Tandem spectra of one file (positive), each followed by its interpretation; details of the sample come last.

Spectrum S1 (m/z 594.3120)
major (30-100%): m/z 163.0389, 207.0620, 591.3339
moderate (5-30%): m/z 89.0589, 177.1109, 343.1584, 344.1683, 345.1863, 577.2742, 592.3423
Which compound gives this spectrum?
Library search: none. No formula scored well. Low-mass fragments fit 89.0589 C4H9O2+. Often a marker: 89.0589 (polyethylene glycol unit); isomers are possible. RT 4.1 min.

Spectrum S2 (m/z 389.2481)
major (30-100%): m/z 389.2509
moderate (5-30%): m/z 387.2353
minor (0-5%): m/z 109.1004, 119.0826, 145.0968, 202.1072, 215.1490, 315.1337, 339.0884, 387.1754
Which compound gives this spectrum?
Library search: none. No formula scored well. Low-mass fragments fit 109.1004 C8H13+. RT 3.7 min.

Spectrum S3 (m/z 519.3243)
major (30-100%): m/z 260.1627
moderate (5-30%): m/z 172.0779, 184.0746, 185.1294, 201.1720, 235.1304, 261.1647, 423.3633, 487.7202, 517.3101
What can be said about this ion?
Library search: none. No formula scored well. RT 4.7 min.

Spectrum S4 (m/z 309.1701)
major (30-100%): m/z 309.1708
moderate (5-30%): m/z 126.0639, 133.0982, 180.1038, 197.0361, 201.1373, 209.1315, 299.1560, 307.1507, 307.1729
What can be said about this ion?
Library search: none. No formula scored well. RT 2.4 min.

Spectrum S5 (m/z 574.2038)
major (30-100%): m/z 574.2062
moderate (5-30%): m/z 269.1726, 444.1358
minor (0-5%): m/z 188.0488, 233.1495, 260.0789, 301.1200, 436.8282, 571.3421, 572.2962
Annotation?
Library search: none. No formula scored well. RT 2.4 min.

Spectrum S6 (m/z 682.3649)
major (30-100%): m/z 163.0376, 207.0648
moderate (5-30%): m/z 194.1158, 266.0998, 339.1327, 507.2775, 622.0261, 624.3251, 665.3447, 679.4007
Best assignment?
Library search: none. No formula scored well. RT 4.1 min.

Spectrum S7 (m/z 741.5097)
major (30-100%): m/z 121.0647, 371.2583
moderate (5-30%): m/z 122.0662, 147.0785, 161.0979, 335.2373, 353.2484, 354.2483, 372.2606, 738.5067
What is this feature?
The ion at 371.2583 would be the monomer if this is a proton-bound dimer. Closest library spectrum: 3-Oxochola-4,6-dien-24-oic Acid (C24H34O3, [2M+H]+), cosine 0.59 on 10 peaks; too weak to name it. No formula scored well. Low-mass fragments fit 121.0647 C8H9O+. RT 5.6 min.

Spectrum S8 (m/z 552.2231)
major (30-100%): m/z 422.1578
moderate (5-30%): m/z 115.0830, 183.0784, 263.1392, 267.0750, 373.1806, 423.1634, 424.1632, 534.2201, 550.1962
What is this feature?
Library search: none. No formula scored well. RT 2.4 min.

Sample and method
Source: Homo sapiens
Mass spectrometer: maXis impact HD
Material: stool (fecal swab)
Method: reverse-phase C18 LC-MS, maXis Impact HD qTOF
Extract: 90% ethanol-water
Dataset: American Gut Phase 1 - Metabolomics
Accession: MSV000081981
